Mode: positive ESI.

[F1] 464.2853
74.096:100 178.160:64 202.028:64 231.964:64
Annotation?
Ion formula probably C22H42NO9+. This ion alone may not settle the call. The spectrum may be mixed. RT = 820 s Energy setting: 30.

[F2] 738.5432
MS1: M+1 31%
104.885:39 347.258:56[C22H35O3+] 361.275:100[C26H35N+•] 594.932:37
What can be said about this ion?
Ion formula probably C42H77NO7P+. (p = 0.62). RT = 820 s Energy setting: 30.

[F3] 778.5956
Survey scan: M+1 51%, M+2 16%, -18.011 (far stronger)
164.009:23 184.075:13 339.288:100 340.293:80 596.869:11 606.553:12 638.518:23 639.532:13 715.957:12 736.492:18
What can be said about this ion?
Ion formula probably C42H85NO9P+. RT = 820 s Energy setting: 30.

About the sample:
Organism or sample type: Caenorhabditis elegans
Instrument: Thermo Orbitrap ID-X Tribrid
Material: whole worms (day 1 adults)
Genotype: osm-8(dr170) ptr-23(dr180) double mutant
Time: day 1 adult
Medium: NGM plates with OP50, 51 mM NaCl
Method: positive mode lipidomics, C18
This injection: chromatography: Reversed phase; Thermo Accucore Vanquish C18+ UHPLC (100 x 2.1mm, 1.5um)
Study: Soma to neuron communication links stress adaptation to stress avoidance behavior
